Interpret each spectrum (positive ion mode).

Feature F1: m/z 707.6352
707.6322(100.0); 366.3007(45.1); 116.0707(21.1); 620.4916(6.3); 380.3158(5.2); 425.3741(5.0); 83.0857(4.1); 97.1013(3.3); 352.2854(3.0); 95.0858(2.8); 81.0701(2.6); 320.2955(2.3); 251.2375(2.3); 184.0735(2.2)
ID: Small ions: 116.0707 C5H10NO2+, 97.1013 C7H13+, 95.0858 C7H11+, 83.0857 C6H11+, 81.0701 C6H9+. Retention 9.6 min.

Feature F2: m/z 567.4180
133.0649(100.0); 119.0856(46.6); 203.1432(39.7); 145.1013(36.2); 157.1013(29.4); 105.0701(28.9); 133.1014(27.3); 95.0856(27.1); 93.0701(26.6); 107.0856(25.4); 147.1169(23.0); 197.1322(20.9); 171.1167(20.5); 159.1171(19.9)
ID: Tentatively 4'-hydroxyechinenone, CC(C=CC=C(C)C=CC1=C(C)C(=O)CCC1(C)C)=CC=CC=C(C)C=CC=C(C)C=CC1=C(C)C(O)CCC1(C)C or a related isomer (C40H54O2, [M+H]+). Class: Prenol lipids. Confidence 0.51. Retention 9.6 min.
Peaks:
  93.0701 C7H9+
  95.0856 C7H11+
  105.0701 C8H9+
  107.0856 C8H11+
  119.0856 C9H11+
  133.0649 C9H9O+
  133.1014 C10H13+
  145.1013 C11H13+
  147.1169 C11H15+
  157.1013 C12H13+
  159.1171 C12H15+
  171.1167 C13H15+
  197.1322 C15H17+
  203.1432 C14H19O+
Candidates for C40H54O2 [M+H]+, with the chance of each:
  3'-Hydroxyechinenone, CC(C=CC=C(C)C=CC1=C(C)CC(O)CC1(C)C)=CC=CC=C(C)C=CC=C(C)C=CC1=C(C)C(=O)CCC1(C)C (0.17)
  4'-hydroxyechinenone, CC(C=CC=C(C)C=CC1=C(C)C(=O)CCC1(C)C)=CC=CC=C(C)C=CC=C(C)C=CC1=C(C)C(O)CCC1(C)C (0.10)
  CC(C=CC=C(C)C=CC1=C(C)C(=O)CCC1(C)C)=CC=CC=C(C)C=CC=C(C)C=CC1=C(C)CCC(O)C1(C)C (0.04)
  not listed (0.69)

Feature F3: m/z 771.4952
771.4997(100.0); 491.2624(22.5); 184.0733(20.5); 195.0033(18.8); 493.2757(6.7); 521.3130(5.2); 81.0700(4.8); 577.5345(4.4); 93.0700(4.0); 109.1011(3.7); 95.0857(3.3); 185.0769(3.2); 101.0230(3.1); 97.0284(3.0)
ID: Small ions: 109.1011 C8H13+, 101.0230 C4H5O3+, 95.0857 C7H11+, 93.0700 C7H9+, 81.0700 C6H9+. Retention 9.7 min.

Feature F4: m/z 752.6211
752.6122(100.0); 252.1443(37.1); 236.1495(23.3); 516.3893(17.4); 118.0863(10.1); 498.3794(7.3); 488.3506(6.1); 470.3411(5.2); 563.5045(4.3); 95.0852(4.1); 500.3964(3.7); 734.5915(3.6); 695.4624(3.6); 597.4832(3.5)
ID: Small ions: 118.0863 C5H12NO2+, 95.0852 C7H11+. Retention 9.7 min.

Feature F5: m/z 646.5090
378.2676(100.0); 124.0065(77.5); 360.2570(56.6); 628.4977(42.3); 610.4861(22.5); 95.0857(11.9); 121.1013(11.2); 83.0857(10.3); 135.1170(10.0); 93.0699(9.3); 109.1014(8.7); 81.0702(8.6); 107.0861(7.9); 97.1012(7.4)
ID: Likely formula C36H71NO6S ([M+H]+, ion C36H72NO6S+). Confidence 0.82. Retention 9.7 min.
Peaks:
  81.0702 C6H9+
  83.0857 C6H11+
  93.0699 C7H9+
  95.0857 C7H11+
  97.1012 C7H13+
  107.0861 C8H11+
  109.1014 C8H13+
  121.1013 C9H13+
  124.0065 C2H6NO3S+
  135.1170 C10H15+
  360.2570 C19H38NO3S+
  378.2676 C19H40NO4S+
  610.4861 C36H68NO4S+ (loss of 2 H2O)
  628.4977 C36H70NO5S+ (loss of H2O)
Candidates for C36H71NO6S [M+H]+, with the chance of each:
  CC(C)CCCCCCCCCCCC=CC(O)C(CS(=O)(=O)O)NC(=O)CC(O)CCCCCCCCCCCC(C)C (in silico) (0.15)
  CCCCCCCCCCCCCCC=CC(O)C(CS(=O)(=O)O)NC(=O)C(O)CCCCCCCCCCCCCCC (0.05)
  not listed (0.80)

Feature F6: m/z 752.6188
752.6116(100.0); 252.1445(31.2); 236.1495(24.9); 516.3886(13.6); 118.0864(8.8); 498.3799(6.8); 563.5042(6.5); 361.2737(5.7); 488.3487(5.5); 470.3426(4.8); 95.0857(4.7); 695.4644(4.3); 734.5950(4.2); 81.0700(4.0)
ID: Small ions: 118.0864 C5H12NO2+, 95.0857 C7H11+, 81.0700 C6H9+. Retention 9.7 min.

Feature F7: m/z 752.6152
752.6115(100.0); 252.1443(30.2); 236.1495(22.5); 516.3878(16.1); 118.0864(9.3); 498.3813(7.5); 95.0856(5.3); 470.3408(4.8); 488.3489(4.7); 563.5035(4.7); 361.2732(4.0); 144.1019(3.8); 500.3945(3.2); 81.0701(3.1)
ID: Small ions: 118.0864 C5H12NO2+, 95.0856 C7H11+, 81.0701 C6H9+. Formula candidates: C43H82N3O7+ 0.10. Retention 9.7 min.

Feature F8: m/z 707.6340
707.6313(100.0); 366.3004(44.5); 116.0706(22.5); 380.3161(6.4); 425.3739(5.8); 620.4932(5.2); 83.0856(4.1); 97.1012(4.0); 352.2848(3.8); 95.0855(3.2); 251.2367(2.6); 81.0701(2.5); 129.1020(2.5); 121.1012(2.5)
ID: Small ions: 121.1012 C9H13+, 116.0706 C5H10NO2+, 97.1012 C7H13+, 95.0855 C7H11+, 83.0856 C6H11+, 81.0701 C6H9+. Retention 9.7 min.

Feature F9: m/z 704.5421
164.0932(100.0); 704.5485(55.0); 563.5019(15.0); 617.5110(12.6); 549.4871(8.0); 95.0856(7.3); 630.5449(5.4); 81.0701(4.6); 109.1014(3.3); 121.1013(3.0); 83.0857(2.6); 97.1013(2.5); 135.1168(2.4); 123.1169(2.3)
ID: Small ions: 164.0932 C7H10N5+, 95.0856 C7H11+. Retention 9.7 min.

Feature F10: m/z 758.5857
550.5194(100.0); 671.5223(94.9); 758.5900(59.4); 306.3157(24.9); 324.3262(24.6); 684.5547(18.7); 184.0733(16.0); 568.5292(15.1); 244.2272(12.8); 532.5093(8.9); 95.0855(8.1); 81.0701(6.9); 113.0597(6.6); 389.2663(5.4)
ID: Small ions: 113.0597 C6H9O2+, 95.0855 C7H11+, 81.0701 C6H9+. Formula candidates: C46H81NO5P+ 0.19. Retention 9.7 min.

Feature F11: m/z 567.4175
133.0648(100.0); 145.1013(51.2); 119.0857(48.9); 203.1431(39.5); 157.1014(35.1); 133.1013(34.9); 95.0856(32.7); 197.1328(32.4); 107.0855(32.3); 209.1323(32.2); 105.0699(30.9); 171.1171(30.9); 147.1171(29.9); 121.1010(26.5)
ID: Tentatively 4'-hydroxyechinenone, CC(C=CC=C(C)C=CC1=C(C)C(=O)CCC1(C)C)=CC=CC=C(C)C=CC=C(C)C=CC1=C(C)C(O)CCC1(C)C or a related isomer (C40H54O2, [M+H]+). Class: Prenol lipids. Confidence 0.51. Retention 9.7 min.
Peaks:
  95.0856 C7H11+
  105.0699 C8H9+
  107.0855 C8H11+
  119.0857 C9H11+
  121.1010 C9H13+
  133.0648 C9H9O+
  133.1013 C10H13+
  145.1013 C11H13+
  147.1171 C11H15+
  157.1014 C12H13+
  171.1171 C13H15+
  197.1328 C15H17+
  203.1431 C14H19O+
  209.1323 C16H17+
Candidates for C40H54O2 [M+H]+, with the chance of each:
  3'-Hydroxyechinenone, CC(C=CC=C(C)C=CC1=C(C)CC(O)CC1(C)C)=CC=CC=C(C)C=CC=C(C)C=CC1=C(C)C(=O)CCC1(C)C (0.17)
  4'-hydroxyechinenone, CC(C=CC=C(C)C=CC1=C(C)C(=O)CCC1(C)C)=CC=CC=C(C)C=CC=C(C)C=CC1=C(C)C(O)CCC1(C)C (0.10)
  CC(C=CC=C(C)C=CC1=C(C)C(=O)CCC1(C)C)=CC=CC=C(C)C=CC=C(C)C=CC1=C(C)CCC(O)C1(C)C (0.04)
  not listed (0.69)

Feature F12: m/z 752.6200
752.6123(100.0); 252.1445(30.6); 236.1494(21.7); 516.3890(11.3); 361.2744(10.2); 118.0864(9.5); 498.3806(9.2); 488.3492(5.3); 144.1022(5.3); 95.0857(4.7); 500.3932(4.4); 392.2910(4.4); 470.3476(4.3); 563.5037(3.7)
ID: Small ions: 144.1022 C7H14NO2+, 118.0864 C5H12NO2+, 95.0857 C7H11+. Retention 9.8 min.

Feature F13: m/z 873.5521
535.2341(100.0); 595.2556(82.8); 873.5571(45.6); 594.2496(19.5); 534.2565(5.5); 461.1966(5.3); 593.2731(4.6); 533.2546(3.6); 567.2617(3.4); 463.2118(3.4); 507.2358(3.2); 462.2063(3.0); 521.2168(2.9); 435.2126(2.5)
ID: Likely formula C54H72N4O6 ([M+H]+, ion C54H73N4O6+). Class: Tetrapyrroles and derivatives. Confidence 0.83. Retention 9.8 min.
Peaks:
  535.2341 C32H31N4O4+
  594.2496 C34H34N4O6+•
  595.2556 C34H35N4O6+
  873.5571 C54H73N4O6+ (precursor)
Candidates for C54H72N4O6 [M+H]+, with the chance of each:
  CCC1=C(C)c2cc3[nH]c(cc4nc(c5c6[nH]c(cc1n2)c(C)c6C(=O)C5C(=O)OC)C(CCC(=O)OCC=C(C)CCCC(C)CCCC(C)CCCC(C)C)C4C)c(C)c3C=O (0.30)
  C=CC1=C(C)C2=NC1=CC1=NC(=CC3=C(C)C4=C(O)C(O)(C(=O)OC)C(=C5NC(=C2)CC5CCC(=O)OCC=C(C)CCCC(C)CCCC(C)CCCC(C)C)C4=N3)C(CC)=C1C (0.05)
  not listed (0.65)

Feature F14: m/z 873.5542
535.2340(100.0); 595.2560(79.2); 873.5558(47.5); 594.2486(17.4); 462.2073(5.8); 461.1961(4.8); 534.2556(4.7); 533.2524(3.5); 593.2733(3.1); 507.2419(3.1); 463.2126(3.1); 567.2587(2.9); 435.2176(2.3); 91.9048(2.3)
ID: Likely formula C54H72N4O6 ([M+H]+, ion C54H73N4O6+). Class: Tetrapyrroles and derivatives. Confidence 0.83. Retention 9.8 min.
Peaks:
  462.2073 C31H28NO3+
  535.2340 C32H31N4O4+
  594.2486 C34H34N4O6+•
  595.2560 C34H35N4O6+
  873.5558 C54H73N4O6+ (precursor)
Candidates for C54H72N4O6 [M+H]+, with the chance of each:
  CCC1=C(C)c2cc3[nH]c(cc4nc(c5c6[nH]c(cc1n2)c(C)c6C(=O)C5C(=O)OC)C(CCC(=O)OCC=C(C)CCCC(C)CCCC(C)CCCC(C)C)C4C)c(C)c3C=O (0.30)
  C=CC1=C(C)C2=NC1=CC1=NC(=CC3=C(C)C4=C(O)C(O)(C(=O)OC)C(=C5NC(=C2)CC5CCC(=O)OCC=C(C)CCCC(C)CCCC(C)CCCC(C)C)C4=N3)C(CC)=C1C (0.05)
  not listed (0.65)

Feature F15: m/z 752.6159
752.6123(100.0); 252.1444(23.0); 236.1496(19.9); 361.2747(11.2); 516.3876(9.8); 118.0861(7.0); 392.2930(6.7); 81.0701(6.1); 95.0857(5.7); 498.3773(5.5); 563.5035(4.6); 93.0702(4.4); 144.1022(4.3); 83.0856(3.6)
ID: Small ions: 144.1022 C7H14NO2+, 118.0861 C5H12NO2+, 95.0857 C7H11+, 93.0702 C7H9+, 83.0856 C6H11+, 81.0701 C6H9+. Retention 9.8 min.

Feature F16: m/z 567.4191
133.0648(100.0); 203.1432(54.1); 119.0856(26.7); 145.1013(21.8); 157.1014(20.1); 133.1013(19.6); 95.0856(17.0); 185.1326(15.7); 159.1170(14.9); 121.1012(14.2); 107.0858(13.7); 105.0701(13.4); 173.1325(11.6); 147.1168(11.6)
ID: Tentatively 4'-hydroxyechinenone, CC(C=CC=C(C)C=CC1=C(C)C(=O)CCC1(C)C)=CC=CC=C(C)C=CC=C(C)C=CC1=C(C)C(O)CCC1(C)C or a related isomer (C40H54O2, [M+H]+). Class: Prenol lipids. Confidence 0.51. Retention 9.8 min.
Peaks:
  95.0856 C7H11+
  105.0701 C8H9+
  107.0858 C8H11+
  119.0856 C9H11+
  121.1012 C9H13+
  133.0648 C9H9O+
  133.1013 C10H13+
  145.1013 C11H13+
  147.1168 C11H15+
  157.1014 C12H13+
  159.1170 C12H15+
  173.1325 C13H17+
  185.1326 C14H17+
  203.1432 C14H19O+
Candidates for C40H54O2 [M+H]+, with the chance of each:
  3'-Hydroxyechinenone, CC(C=CC=C(C)C=CC1=C(C)CC(O)CC1(C)C)=CC=CC=C(C)C=CC=C(C)C=CC1=C(C)C(=O)CCC1(C)C (0.17)
  4'-hydroxyechinenone, CC(C=CC=C(C)C=CC1=C(C)C(=O)CCC1(C)C)=CC=CC=C(C)C=CC=C(C)C=CC1=C(C)C(O)CCC1(C)C (0.10)
  CC(C=CC=C(C)C=CC1=C(C)C(=O)CCC1(C)C)=CC=CC=C(C)C=CC=C(C)C=CC1=C(C)CCC(O)C1(C)C (0.04)
  not listed (0.69)

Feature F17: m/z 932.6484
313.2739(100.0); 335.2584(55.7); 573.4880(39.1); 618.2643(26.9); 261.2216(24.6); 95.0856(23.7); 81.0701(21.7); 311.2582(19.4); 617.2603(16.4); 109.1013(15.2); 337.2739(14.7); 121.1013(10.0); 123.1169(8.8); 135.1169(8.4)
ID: Small ions: 135.1169 C10H15+, 123.1169 C9H15+, 121.1013 C9H13+, 109.1013 C8H13+, 95.0856 C7H11+, 81.0701 C6H9+. Retention 9.9 min.

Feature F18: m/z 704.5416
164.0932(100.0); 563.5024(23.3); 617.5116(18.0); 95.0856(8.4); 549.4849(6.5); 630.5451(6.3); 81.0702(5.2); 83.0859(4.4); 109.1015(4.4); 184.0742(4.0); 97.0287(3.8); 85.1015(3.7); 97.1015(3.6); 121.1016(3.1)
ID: Small ions: 164.0932 C7H10N5+, 95.0856 C7H11+, 81.0702 C6H9+. Retention 9.9 min.

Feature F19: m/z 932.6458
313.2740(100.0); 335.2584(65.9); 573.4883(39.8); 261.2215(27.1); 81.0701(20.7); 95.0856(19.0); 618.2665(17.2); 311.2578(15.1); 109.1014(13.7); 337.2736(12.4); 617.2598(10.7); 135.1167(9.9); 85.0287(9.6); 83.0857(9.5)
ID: Small ions: 135.1167 C10H15+, 109.1014 C8H13+, 95.0856 C7H11+, 85.0287 C4H5O2+, 83.0857 C6H11+, 81.0701 C6H9+. Retention 9.9 min.

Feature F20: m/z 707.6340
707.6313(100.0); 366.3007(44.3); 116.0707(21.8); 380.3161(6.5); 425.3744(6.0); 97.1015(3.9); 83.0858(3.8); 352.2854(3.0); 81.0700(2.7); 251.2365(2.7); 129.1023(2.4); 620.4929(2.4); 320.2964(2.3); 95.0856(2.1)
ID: Small ions: 129.1023 C6H13N2O+, 116.0707 C5H10NO2+, 97.1015 C7H13+, 83.0858 C6H11+, 81.0700 C6H9+. Retention 9.9 min.

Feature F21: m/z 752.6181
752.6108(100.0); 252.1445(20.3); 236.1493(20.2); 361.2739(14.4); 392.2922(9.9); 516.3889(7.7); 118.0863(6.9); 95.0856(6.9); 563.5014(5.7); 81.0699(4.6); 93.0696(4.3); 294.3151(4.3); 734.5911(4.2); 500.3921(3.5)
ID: Small ions: 118.0863 C5H12NO2+, 95.0856 C7H11+, 93.0696 C7H9+, 81.0699 C6H9+. Formula candidates: C43H82N3O7+ 0.10. Retention 9.9 min.

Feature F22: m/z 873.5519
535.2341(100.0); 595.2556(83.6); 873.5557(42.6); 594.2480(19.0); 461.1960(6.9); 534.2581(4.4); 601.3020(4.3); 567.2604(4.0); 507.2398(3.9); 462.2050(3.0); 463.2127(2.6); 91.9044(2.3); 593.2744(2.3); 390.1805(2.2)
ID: Likely formula C54H72N4O6 ([M+H]+, ion C54H73N4O6+). Class: Tetrapyrroles and derivatives. Confidence 0.83. Retention 9.9 min.
Peaks:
  534.2581 C30H36N3O6+
  535.2341 C32H31N4O4+
  594.2480 C34H34N4O6+•
  595.2556 C34H35N4O6+
  601.3020 C34H41N4O6+
  873.5557 C54H73N4O6+ (precursor)
Candidates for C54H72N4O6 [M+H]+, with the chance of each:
  CCC1=C(C)c2cc3[nH]c(cc4nc(c5c6[nH]c(cc1n2)c(C)c6C(=O)C5C(=O)OC)C(CCC(=O)OCC=C(C)CCCC(C)CCCC(C)CCCC(C)C)C4C)c(C)c3C=O (0.30)
  C=CC1=C(C)C2=NC1=CC1=NC(=CC3=C(C)C4=C(O)C(O)(C(=O)OC)C(=C5NC(=C2)CC5CCC(=O)OCC=C(C)CCCC(C)CCCC(C)CCCC(C)C)C4=N3)C(CC)=C1C (0.05)
  not listed (0.65)

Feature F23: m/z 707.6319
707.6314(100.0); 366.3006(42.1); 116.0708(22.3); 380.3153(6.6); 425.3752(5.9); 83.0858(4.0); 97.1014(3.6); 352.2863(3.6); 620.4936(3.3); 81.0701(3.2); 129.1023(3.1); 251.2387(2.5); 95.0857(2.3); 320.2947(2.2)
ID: Small ions: 129.1023 C6H13N2O+, 116.0708 C5H10NO2+, 97.1014 C7H13+, 95.0857 C7H11+, 83.0858 C6H11+, 81.0701 C6H9+. Formula candidates: C43H83N2O5+ 0.22. Retention 9.9 min.

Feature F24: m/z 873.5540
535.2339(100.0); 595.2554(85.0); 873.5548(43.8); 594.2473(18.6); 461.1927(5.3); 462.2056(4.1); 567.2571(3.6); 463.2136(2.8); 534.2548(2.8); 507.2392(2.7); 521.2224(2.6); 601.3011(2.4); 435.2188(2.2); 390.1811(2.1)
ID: Likely formula C54H72N4O6 ([M+H]+, ion C54H73N4O6+). Class: Tetrapyrroles and derivatives. Confidence 0.83. Retention 9.9 min.
Peaks:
  461.1927 C35H25O+
  462.2056 C31H28NO3+
  535.2339 C32H31N4O4+
  594.2473 C34H34N4O6+•
  595.2554 C34H35N4O6+
  873.5548 C54H73N4O6+ (precursor)
Candidates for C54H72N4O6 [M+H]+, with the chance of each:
  CCC1=C(C)c2cc3[nH]c(cc4nc(c5c6[nH]c(cc1n2)c(C)c6C(=O)C5C(=O)OC)C(CCC(=O)OCC=C(C)CCCC(C)CCCC(C)CCCC(C)C)C4C)c(C)c3C=O (0.30)
  C=CC1=C(C)C2=NC1=CC1=NC(=CC3=C(C)C4=C(O)C(O)(C(=O)OC)C(=C5NC(=C2)CC5CCC(=O)OCC=C(C)CCCC(C)CCCC(C)CCCC(C)C)C4=N3)C(CC)=C1C (0.05)
  not listed (0.65)

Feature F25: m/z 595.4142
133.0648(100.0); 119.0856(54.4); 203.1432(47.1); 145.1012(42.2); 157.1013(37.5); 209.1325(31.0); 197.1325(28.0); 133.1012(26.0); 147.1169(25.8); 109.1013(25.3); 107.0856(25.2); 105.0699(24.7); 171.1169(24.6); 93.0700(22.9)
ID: Tentative composition C41H55O3+. Confidence 0.58. Retention 10.0 min.
Peaks:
  93.0700 C7H9+
  105.0699 C8H9+
  107.0856 C8H11+
  109.1013 C8H13+
  119.0856 C9H11+
  133.0648 C9H9O+
  133.1012 C10H13+
  145.1012 C11H13+
  147.1169 C11H15+
  157.1013 C12H13+
  171.1169 C13H15+
  197.1325 C15H17+
  203.1432 C14H19O+
  209.1325 C16H17+

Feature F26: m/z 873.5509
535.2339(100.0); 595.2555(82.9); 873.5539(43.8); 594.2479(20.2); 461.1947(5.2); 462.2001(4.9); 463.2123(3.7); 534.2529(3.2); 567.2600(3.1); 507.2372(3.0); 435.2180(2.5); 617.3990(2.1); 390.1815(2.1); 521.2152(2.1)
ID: Likely formula C54H72N4O6 ([M+H]+, ion C54H73N4O6+). Confidence 0.83. Retention 10.0 min.
Peaks:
  535.2339 C32H31N4O4+
  594.2479 C34H34N4O6+•
  595.2555 C34H35N4O6+
  873.5539 C54H73N4O6+ (precursor)
Candidates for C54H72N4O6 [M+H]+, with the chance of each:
  CCC1=C(C)c2cc3[nH]c(cc4nc(c5c6[nH]c(cc1n2)c(C)c6C(=O)C5C(=O)OC)C(CCC(=O)OCC=C(C)CCCC(C)CCCC(C)CCCC(C)C)C4C)c(C)c3C=O (0.30)
  C=CC1=C(C)C2=NC1=CC1=NC(=CC3=C(C)C4=C(O)C(O)(C(=O)OC)C(=C5NC(=C2)CC5CCC(=O)OCC=C(C)CCCC(C)CCCC(C)CCCC(C)C)C4=N3)C(CC)=C1C (0.05)
  not listed (0.65)

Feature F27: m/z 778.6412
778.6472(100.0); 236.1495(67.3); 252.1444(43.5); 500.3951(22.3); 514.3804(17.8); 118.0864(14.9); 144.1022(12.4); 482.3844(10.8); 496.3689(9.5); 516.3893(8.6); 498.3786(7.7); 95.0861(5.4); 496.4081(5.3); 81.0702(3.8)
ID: Small ions: 144.1022 C7H14NO2+, 118.0864 C5H12NO2+, 95.0861 C7H11+, 81.0702 C6H9+. Retention 10.0 min.

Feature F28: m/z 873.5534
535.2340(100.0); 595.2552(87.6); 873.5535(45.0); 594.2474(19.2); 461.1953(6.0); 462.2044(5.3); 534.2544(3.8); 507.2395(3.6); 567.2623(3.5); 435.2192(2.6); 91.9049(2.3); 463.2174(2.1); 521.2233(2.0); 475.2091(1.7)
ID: Likely formula C54H72N4O6 ([M+H]+, ion C54H73N4O6+). Class: Tetrapyrroles and derivatives. Confidence 0.83. Retention 10.0 min.
Peaks:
  461.1953 C28H29O6+
  535.2340 C32H31N4O4+
  594.2474 C34H34N4O6+•
  595.2552 C34H35N4O6+
  873.5535 C54H73N4O6+ (precursor)
Candidates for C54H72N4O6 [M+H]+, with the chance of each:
  CCC1=C(C)c2cc3[nH]c(cc4nc(c5c6[nH]c(cc1n2)c(C)c6C(=O)C5C(=O)OC)C(CCC(=O)OCC=C(C)CCCC(C)CCCC(C)CCCC(C)C)C4C)c(C)c3C=O (0.30)
  C=CC1=C(C)C2=NC1=CC1=NC(=CC3=C(C)C4=C(O)C(O)(C(=O)OC)C(=C5NC(=C2)CC5CCC(=O)OCC=C(C)CCCC(C)CCCC(C)CCCC(C)C)C4=N3)C(CC)=C1C (0.05)
  not listed (0.65)

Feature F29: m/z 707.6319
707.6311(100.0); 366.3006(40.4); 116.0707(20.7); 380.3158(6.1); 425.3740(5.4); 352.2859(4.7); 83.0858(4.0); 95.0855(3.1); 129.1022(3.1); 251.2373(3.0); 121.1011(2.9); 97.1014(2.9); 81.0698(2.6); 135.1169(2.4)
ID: Small ions: 135.1169 C10H15+, 121.1011 C9H13+, 116.0707 C5H10NO2+, 97.1014 C7H13+, 95.0855 C7H11+, 83.0858 C6H11+, 81.0698 C6H9+. Formula candidates: C43H83N2O5+ 0.27. Retention 10.0 min.

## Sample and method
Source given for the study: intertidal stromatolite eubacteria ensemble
Mass spectrometer: Q Exactive
Preparation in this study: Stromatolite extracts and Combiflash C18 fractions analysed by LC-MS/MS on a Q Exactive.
Setting: intertidal pool
Flag: 10
Material: stromatolite
Data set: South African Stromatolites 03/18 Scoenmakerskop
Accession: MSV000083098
